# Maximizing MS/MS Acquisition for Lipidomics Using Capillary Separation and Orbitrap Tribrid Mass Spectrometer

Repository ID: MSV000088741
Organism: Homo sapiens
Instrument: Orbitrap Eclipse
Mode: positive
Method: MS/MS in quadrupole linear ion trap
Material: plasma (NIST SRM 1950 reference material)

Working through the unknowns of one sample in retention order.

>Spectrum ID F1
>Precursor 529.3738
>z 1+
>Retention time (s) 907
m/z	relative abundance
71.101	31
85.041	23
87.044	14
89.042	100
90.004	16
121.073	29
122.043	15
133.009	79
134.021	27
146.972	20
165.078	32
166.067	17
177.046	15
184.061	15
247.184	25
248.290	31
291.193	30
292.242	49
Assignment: Ion formula C29H53O8+; adduct and structure open. A better scan would help confirm this. Much of the strong signal is not assigned to this ion.

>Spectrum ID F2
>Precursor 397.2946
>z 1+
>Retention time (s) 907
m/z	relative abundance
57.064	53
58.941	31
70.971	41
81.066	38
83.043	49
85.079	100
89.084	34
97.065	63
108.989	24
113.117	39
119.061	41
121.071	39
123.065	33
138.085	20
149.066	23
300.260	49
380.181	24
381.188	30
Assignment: No formula scored well. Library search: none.

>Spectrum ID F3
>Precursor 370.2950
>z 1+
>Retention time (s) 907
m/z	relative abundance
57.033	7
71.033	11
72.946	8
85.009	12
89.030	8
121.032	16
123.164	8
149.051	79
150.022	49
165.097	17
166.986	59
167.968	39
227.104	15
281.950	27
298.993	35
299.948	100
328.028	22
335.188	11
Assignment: Best ion formula, uncertain: C21H40NO4+. Much of the strong signal is not assigned to this ion.

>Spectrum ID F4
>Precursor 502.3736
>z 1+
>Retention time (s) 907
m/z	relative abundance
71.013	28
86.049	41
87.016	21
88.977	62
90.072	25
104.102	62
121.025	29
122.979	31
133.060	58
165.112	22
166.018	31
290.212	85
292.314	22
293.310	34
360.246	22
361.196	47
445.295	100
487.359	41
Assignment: Best ion formula, uncertain: C27H52NO7+. Much of the strong signal is not assigned to this ion.

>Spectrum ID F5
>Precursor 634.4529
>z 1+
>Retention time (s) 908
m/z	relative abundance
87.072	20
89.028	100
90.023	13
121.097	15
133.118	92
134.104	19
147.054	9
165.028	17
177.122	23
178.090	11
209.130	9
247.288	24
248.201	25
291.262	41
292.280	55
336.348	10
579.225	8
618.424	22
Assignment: Ion formula C33H64NO10+; adduct and structure open. A better scan would help confirm this. Much of the strong signal is not assigned to this ion.

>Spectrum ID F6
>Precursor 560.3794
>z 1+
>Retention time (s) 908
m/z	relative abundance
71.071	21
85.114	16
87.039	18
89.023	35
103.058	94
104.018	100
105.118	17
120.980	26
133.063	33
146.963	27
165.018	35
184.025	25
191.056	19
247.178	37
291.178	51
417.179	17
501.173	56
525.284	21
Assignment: No formula scored well. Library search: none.

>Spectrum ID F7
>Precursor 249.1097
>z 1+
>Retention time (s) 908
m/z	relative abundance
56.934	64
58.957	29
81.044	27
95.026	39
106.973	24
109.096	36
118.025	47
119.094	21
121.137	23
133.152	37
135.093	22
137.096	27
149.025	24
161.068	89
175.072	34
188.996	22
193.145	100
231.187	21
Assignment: Ion formula C12H18NaO4+; adduct and structure open. This ion alone may not settle the call. Much of the strong signal is not assigned to this ion.

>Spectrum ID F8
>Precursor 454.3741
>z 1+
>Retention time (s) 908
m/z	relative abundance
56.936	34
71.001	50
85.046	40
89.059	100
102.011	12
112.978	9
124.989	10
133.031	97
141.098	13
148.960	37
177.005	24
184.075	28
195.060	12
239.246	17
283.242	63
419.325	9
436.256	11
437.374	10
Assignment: Ion formula C23H52NO7+; adduct and structure open. A better scan would help confirm this.

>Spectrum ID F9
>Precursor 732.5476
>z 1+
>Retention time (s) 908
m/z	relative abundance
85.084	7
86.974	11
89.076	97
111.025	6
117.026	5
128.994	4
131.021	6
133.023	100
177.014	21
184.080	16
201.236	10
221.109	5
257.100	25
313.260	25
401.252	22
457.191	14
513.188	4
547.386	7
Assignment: Ion formula C36H78NO13+; adduct and structure open. A better scan would help confirm this. Much of the strong signal is not assigned to this ion.

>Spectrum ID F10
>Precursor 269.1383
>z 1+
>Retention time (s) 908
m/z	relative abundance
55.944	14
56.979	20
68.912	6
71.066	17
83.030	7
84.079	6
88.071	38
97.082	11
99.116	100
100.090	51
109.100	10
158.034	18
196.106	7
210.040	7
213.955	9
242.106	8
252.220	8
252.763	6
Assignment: Best ion formula, uncertain: C14H21O5+. Much of the strong signal is not assigned to this ion.

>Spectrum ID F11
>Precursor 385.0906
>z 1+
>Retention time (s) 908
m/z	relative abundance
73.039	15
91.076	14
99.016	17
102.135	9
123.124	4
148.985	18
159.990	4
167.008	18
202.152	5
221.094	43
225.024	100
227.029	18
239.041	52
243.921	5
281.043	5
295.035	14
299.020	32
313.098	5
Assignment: Ranked ion formulas (unconfirmed): C14H18N4O7P+ (70% of fragment height). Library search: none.

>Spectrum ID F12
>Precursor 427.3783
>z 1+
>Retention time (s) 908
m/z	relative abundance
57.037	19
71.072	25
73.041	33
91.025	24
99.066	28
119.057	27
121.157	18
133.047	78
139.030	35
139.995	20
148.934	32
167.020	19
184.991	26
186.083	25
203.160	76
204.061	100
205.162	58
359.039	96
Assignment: Ion formula C26H51O4+; adduct and structure open. A better scan would help confirm this. Much of the strong signal is not assigned to this ion.

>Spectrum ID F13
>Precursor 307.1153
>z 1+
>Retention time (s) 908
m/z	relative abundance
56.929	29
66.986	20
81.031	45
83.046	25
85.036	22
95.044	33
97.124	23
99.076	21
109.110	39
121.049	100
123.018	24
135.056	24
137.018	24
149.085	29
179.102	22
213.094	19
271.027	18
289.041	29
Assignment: Best ion formula, uncertain: C14H20NaO6+.

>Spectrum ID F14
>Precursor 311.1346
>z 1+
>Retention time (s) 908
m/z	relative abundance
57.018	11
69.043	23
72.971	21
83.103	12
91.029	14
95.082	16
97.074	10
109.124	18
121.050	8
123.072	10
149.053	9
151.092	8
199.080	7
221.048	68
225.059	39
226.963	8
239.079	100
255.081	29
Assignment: Likely metal adduct ion. A better scan would help confirm this.

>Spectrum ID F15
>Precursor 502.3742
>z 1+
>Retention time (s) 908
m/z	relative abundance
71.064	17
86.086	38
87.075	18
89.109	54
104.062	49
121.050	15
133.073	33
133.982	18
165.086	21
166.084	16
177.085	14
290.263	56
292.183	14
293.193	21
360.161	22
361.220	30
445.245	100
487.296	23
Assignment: Ion formula C27H52NO7+; adduct and structure open. A better scan would help confirm this. Much of the strong signal is not assigned to this ion.

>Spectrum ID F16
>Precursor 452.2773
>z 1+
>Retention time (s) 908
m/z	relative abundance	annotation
56.942	4
62.009	4
71.009	5
80.995	4
86.064	8
89.087	12
99.980	4
104.111	79
119.123	4
133.145	6
148.990	3
184.072	100	C5H15NO4P+
284.148	3
310.918	3
311.237	58
393.305	6
416.230	4
434.219	18
Assignment: A weak lead: LPC 13:1, C21H42NO7P, [M+H]+.

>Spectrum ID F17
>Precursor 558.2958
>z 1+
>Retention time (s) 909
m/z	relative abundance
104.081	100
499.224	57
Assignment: Best ion formula, uncertain: C26H50KNO7P+. This ion alone may not settle the call. Much of the strong signal is not assigned to this ion.

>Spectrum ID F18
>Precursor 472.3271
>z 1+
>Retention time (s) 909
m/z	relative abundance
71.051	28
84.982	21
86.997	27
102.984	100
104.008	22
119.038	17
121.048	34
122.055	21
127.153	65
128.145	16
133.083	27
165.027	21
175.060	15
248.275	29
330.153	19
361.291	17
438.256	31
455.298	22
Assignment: Ion formula C25H46NO7+; adduct and structure open. A better scan would help confirm this. Much of the strong signal is not assigned to this ion.

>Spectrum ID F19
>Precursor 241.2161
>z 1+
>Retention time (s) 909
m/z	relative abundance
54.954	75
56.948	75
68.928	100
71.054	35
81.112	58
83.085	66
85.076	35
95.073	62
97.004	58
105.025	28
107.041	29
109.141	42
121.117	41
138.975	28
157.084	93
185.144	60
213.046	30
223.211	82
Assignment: Best ion formula, uncertain: C15H29O2+. Much of the strong signal is not assigned to this ion.

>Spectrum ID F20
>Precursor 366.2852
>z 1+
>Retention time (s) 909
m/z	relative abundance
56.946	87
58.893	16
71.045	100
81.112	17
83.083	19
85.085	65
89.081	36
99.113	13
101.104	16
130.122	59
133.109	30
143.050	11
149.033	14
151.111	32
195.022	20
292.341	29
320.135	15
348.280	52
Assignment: No formula scored well. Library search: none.

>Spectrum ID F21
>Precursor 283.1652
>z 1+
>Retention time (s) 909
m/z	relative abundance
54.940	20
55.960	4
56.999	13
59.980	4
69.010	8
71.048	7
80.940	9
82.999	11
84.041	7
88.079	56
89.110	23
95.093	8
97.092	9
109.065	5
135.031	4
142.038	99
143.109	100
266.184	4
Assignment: Best ion formula, uncertain: C14H23N2O4+. A better scan would help confirm this. Much of the strong signal is not assigned to this ion.

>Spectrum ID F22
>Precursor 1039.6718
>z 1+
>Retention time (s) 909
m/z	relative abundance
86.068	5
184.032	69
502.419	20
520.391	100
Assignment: Best ion formula, uncertain: C52H101N2O14P2+. A better scan would help confirm this. Much of the strong signal is not assigned to this ion.

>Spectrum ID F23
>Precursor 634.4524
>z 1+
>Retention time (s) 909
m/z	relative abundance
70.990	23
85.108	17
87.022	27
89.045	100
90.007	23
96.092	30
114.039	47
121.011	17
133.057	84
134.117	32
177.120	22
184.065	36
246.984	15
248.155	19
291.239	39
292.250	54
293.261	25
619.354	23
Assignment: Ion formula C33H64NO10+; adduct and structure open. A better scan would help confirm this.

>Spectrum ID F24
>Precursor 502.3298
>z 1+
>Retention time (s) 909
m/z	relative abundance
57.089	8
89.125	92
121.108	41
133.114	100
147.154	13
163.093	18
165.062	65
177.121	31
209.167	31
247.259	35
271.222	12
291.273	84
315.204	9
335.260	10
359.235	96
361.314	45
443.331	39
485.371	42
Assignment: Best ion formula, uncertain: C26H49NO6P+.

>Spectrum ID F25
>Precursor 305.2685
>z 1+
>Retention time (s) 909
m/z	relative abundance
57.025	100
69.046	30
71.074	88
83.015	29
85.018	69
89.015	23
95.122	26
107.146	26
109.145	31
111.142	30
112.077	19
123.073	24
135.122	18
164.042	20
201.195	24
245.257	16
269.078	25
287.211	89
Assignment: No formula scored well. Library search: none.
